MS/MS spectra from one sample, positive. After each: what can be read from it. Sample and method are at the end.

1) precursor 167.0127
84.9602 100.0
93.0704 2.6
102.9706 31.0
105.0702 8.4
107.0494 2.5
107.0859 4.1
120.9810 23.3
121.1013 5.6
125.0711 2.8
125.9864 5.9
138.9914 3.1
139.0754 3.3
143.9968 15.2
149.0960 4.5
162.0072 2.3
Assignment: Reads as inorganic or metal-containing ion. Confidence 0.80. RT = 115 s

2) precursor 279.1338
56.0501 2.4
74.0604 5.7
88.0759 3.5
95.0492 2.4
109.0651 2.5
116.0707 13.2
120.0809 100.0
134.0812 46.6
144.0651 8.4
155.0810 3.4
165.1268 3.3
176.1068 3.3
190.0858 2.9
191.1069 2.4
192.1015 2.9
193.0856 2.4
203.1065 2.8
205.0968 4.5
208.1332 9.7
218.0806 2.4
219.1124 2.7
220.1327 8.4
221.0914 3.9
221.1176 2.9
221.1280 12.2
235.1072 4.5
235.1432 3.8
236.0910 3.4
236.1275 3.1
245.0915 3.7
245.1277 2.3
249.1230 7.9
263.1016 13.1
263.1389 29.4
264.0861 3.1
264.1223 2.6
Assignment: Tentative composition C14H19N2O4+. This scan alone may not settle the call. Confidence 0.85. RT = 124 s.
Peaks:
  m/z 249.1230 C13H17N2O3+ (loss of CH2O)
  m/z 235.1072 C12H15N2O3+ (loss of C2H4O)
  m/z 221.1280 C12H17N2O2+ (loss of C2H2O2)
  m/z 220.1327 C13H18NO2+ (loss of CHNO2)
  m/z 208.1332 C12H18NO2+ (loss of C2HNO2)
  m/z 205.0968 C11H13N2O2+ (loss of C3H6O2)
  m/z 144.0651 C6H10NO3+ (loss of C8H9NO)
  m/z 134.0812 C5H12NO3+ (loss of C9H7NO)
  m/z 120.0809 C8H10N+ (loss of C6H9NO4)
  m/z 116.0707 C5H10NO2+ (loss of C9H9NO2)
  m/z 74.0604 C3H8NO+

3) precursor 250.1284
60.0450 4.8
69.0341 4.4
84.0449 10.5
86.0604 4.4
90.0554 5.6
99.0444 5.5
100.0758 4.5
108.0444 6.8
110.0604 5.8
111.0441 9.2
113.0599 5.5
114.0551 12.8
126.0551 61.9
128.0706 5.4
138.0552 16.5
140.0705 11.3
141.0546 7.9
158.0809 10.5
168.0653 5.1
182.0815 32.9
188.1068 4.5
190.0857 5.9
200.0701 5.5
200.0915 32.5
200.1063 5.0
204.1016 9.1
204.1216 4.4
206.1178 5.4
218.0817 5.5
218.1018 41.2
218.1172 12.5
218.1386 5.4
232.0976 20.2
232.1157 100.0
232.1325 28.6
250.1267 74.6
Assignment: Tentative composition C10H20NO6+. Confidence 0.84. RT = 118 s.
Chance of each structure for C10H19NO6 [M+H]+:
  0.14 COC1OC(CO)C(O)C(OC)C1NC(C)=O
  0.05 COC1OC(C)C(NC(=O)CCO)C(O)C1O
  0.05 COC1OC(CO)C(OC)C(O)C1NC(C)=O
  0.76 other
Peaks:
  m/z 250.1267 C10H20NO6+ precursor
  m/z 218.1018 C9H16NO5+ (loss of CH4O)
  m/z 200.0915 C9H14NO4+ (loss of CH6O2)
  m/z 182.0815 C9H12NO3+ (loss of CH8O3)
  m/z 168.0653 C8H10NO3+ (loss of C2H10O3)
  m/z 158.0809 C7H12NO3+ (loss of C3H8O3)
  m/z 141.0546 C7H9O3+ (loss of C3H11NO3)
  m/z 140.0705 C7H10NO2+ (loss of C3H10O4)
  m/z 138.0552 C7H8NO2+ (loss of C3H12O4)
  m/z 128.0706 C6H10NO2+ (loss of C4H10O4)
  m/z 126.0551 C6H8NO2+ (loss of C4H12O4)
  m/z 114.0551 C5H8NO2+ (loss of C5H12O4)
  m/z 113.0599 C6H9O2+ (loss of C4H11NO4)
  m/z 111.0441 C6H7O2+ (loss of C4H13NO4)
  m/z 110.0604 C6H8NO+ (loss of C4H12O5)
  m/z 108.0444 C6H6NO+ (loss of C4H14O5)
  m/z 100.0758 C5H10NO+ (loss of C5H10O5)
  m/z 99.0444 C5H7O2+ (loss of C5H13NO4)
  m/z 90.0554 C3H8NO2+ (loss of C7H12O4)
  m/z 86.0604 C4H8NO+ (loss of C6H12O5)
  m/z 84.0449 C4H6NO+ (loss of C6H14O5)
  m/z 69.0341 C4H5O+ (loss of C6H15NO5)
  m/z 60.0450 C2H6NO+ (loss of C8H14O5)

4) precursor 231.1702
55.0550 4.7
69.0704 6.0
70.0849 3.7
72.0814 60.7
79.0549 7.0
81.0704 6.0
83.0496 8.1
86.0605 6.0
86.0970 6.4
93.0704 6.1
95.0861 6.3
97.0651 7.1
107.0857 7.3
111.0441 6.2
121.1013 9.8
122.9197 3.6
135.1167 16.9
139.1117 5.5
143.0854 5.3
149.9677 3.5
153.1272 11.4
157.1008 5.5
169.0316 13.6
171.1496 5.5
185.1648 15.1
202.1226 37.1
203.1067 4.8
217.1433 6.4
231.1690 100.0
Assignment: Neutral losses: CH2O2 to 185.1648. Small ions: 171.1496 C9H19N2O+, 139.1117 C9H15O+, 135.1167 C10H15+, 121.1013 C9H13+, 107.0857 C8H11+, 97.0651 C6H9O+, 95.0861 C7H11+, 86.0970 C5H12N+, 86.0605 C4H8NO+, 83.0496 C5H7O+, 81.0704 C6H9+, 69.0704 C5H9+. No confident formula. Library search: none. RT = 115 s

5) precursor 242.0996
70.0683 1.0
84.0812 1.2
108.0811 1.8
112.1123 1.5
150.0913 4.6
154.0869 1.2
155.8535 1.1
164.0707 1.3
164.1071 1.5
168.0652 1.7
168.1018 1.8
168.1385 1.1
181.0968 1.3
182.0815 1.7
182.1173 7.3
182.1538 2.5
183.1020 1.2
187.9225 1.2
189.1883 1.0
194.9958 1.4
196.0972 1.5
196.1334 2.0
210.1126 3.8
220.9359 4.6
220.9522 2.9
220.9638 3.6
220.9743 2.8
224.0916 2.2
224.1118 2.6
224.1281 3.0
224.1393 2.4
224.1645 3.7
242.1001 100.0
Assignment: The ion is C9H17NNaO5+. This ion alone may not settle the call. RT = 117 s

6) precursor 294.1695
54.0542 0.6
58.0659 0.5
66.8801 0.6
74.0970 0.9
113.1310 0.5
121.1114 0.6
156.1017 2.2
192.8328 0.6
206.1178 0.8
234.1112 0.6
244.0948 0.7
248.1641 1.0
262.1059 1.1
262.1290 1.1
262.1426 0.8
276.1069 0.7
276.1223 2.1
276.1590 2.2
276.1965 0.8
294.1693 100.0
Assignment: Tentative composition C16H24NO4+. RT = 114 s

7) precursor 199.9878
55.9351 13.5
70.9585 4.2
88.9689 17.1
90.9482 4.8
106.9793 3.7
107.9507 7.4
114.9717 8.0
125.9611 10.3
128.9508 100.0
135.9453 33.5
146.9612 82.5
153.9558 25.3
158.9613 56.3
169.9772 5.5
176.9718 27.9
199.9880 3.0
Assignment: Reads as inorganic or metal-containing ion. Confidence 0.80. RT = 108 s

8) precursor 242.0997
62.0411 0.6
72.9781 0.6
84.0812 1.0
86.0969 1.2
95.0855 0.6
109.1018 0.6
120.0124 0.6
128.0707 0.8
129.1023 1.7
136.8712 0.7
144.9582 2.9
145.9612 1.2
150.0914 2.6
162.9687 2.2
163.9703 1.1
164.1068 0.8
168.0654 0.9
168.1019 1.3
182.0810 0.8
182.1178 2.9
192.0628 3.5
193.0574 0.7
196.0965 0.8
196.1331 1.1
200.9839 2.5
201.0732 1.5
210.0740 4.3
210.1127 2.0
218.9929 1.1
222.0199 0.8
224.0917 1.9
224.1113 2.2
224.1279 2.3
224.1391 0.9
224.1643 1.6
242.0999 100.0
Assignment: C9H17NNaO5+; most likely C9H17NO5 as [M+Na]+. No structure assigned. RT = 99 s

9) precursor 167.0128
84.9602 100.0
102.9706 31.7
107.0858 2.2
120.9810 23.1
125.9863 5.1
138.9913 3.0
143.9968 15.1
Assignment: Reads as inorganic or metal-containing ion. Confidence 0.80. RT = 102 s

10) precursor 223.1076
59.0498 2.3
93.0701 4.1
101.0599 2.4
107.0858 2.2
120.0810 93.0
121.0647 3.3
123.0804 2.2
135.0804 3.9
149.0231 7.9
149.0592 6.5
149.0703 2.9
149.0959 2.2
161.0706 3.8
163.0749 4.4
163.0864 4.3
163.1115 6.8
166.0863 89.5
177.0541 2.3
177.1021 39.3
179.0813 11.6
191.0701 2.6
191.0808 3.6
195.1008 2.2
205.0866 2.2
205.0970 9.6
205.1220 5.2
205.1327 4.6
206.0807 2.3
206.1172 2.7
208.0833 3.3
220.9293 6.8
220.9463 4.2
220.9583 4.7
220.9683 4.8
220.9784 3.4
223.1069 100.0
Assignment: Tentatively Glycyl-phenylalanine, NCC(=O)NC(Cc1ccccc1)C(=O)O or a related isomer (C11H14N2O3, [M+H]+). Class: Carboxylic acids and derivatives. Confidence 0.51. RT = 111 s.
Chance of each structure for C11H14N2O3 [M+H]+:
  0.37 Glycyl-phenylalanine, NCC(=O)NC(Cc1ccccc1)C(=O)O
  0.63 other
Peaks:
  m/z 223.1069 C11H15N2O3+ precursor
  m/z 205.0970 C11H13N2O2+ (loss of H2O)
  m/z 179.0813 C9H11N2O2+ (loss of C2H4O)
  m/z 177.1021 C10H13N2O+ (loss of CH2O2)
  m/z 166.0863 C9H12NO2+ (loss of C2H3NO)
  m/z 163.0864 C9H11N2O+ (loss of C2H4O2)
  m/z 163.0749 C10H11O2+ (loss of CH4N2O)
  m/z 161.0706 C9H9N2O+ (loss of C2H6O2)
  m/z 149.0592 C9H9O2+ (loss of C2H6N2O)
  m/z 149.0231 C8H5O3+ (loss of C3H10N2)
  m/z 135.0804 C9H11O+ (loss of C2H4N2O2)
  m/z 120.0810 C8H10N+ (loss of C3H5NO3)
  m/z 93.0701 C7H9+ (loss of C4H6N2O3)

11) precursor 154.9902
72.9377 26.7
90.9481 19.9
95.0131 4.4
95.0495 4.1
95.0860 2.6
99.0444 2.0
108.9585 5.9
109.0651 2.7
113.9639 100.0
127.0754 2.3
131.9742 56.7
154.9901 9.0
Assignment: Reads as inorganic or metal-containing ion. Confidence 0.80. RT = 125 s

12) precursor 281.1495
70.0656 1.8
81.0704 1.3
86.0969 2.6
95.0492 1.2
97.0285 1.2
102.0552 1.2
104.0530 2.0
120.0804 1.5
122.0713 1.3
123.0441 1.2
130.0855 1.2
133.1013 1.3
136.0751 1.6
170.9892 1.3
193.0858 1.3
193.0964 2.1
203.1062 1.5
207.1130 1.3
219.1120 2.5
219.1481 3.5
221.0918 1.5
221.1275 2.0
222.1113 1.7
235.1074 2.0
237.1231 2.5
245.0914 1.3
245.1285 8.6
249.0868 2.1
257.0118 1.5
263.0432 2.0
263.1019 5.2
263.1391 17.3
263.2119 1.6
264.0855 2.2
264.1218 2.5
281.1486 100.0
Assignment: Tentative composition C14H21N2O4+. Confidence 0.59. RT = 103 s.
Peaks:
  m/z 281.1486 C14H21N2O4+ precursor
  m/z 263.1391 C14H19N2O3+ (loss of H2O)
  m/z 245.1285 C14H17N2O2+ (loss of 2 H2O)
  m/z 237.1231 C12H17N2O3+ (loss of C2H4O)
  m/z 235.1074 C12H15N2O3+ (loss of C2H6O)
  m/z 221.0918 C11H13N2O3+ (loss of C3H8O)
  m/z 207.1130 C11H15N2O2+ (loss of C3H6O2)
  m/z 203.1062 C13H15O2+ (loss of CH6N2O2)
  m/z 193.0858 C11H13O3+ (loss of C3H8N2O)
  m/z 136.0751 C8H10NO+ (loss of C6H11NO3)
  m/z 133.1013 C10H13+ (loss of C4H8N2O4)
  m/z 130.0855 C6H12NO2+ (loss of C8H9NO2)
  m/z 123.0441 C7H7O2+ (loss of C7H14N2O2)
  m/z 120.0804 C8H10N+ (loss of C6H11NO4)
  m/z 102.0552 C4H8NO2+ (loss of C10H13NO2)
  m/z 97.0285 C5H5O2+ (loss of C9H16N2O2)
  m/z 95.0492 C6H7O+ (loss of C8H14N2O3)
  m/z 86.0969 C5H12N+ (loss of C9H9NO4)
  m/z 81.0704 C6H9+
  m/z 70.0656 C4H8N+

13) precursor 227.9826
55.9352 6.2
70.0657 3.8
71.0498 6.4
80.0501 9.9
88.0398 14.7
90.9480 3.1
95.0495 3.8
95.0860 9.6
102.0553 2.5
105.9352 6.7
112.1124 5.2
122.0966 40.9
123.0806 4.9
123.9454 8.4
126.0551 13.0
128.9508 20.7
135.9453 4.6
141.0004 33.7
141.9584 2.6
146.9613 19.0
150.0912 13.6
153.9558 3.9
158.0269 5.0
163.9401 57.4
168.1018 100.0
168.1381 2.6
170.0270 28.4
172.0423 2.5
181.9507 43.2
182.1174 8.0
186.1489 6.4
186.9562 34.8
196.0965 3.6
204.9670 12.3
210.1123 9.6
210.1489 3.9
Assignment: Reads as iron adduct ion (FeC6H8N2O4+). Confidence 0.81. RT = 98 s

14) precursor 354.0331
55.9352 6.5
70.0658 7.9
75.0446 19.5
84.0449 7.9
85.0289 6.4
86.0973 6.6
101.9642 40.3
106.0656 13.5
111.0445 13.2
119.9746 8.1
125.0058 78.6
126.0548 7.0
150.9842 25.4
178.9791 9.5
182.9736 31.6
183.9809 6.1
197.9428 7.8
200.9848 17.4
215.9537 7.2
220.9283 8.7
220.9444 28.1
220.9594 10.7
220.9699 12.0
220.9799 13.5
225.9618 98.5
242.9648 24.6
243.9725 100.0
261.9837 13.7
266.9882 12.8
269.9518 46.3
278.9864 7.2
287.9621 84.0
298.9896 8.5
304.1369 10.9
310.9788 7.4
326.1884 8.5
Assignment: Reads as inorganic or metal-containing ion. Confidence 0.80. RT = 103 s

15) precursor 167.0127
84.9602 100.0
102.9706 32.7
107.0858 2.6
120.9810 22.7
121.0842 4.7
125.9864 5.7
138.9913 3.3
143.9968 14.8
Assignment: Reads as inorganic or metal-containing ion. Confidence 0.80. RT = 109 s

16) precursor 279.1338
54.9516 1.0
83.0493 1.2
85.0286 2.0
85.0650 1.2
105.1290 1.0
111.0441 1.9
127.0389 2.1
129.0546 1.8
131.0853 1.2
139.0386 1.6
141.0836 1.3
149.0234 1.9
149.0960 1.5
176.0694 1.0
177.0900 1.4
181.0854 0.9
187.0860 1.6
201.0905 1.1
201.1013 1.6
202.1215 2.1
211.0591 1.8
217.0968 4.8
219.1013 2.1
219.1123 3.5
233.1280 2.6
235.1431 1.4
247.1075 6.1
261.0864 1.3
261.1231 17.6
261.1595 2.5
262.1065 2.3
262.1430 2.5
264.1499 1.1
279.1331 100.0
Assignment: C14H19N2O4+; most likely C14H18N2O4 as [M+H]+. No structure assigned. Confidence 0.80. RT = 118 s.
Peaks:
  m/z 279.1331 C14H19N2O4+ precursor
  m/z 261.1231 C14H17N2O3+ (loss of H2O)
  m/z 247.1075 C13H15N2O3+ (loss of CH4O)
  m/z 233.1280 C13H17N2O2+ (loss of CH2O2)
  m/z 219.1123 C12H15N2O2+ (loss of C2H4O2)
  m/z 219.1013 C13H15O3+ (loss of CH4N2O)
  m/z 217.0968 C12H13N2O2+ (loss of C2H6O2)
  m/z 201.0905 C13H13O2+ (loss of CH6N2O2)
  m/z 187.0860 C11H11N2O+ (loss of C3H8O3)
  m/z 181.0854 C10H13O3+ (loss of C4H6N2O)
  m/z 149.0960 C10H13O+ (loss of C4H6N2O3)
  m/z 149.0234 C8H5O3+ (loss of C6H14N2O)
  m/z 139.0386 C7H7O3+ (loss of C7H12N2O)
  m/z 131.0853 C10H11+ (loss of C4H8N2O4)
  m/z 129.0546 C6H9O3+ (loss of C8H10N2O)
  m/z 127.0389 C6H7O3+ (loss of C8H12N2O)
  m/z 111.0441 C6H7O2+ (loss of C8H12N2O2)
  m/z 85.0650 C5H9O+ (loss of C9H10N2O3)
  m/z 85.0286 C4H5O2+ (loss of C10H14N2O2)
  m/z 83.0493 C5H7O+ (loss of C9H12N2O3)

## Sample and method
Source given for the study: environmental samples
This injection: material: algae extract 5% in marine DOM; method: laboratory 8; extract: PPL solid-phase extraction
Data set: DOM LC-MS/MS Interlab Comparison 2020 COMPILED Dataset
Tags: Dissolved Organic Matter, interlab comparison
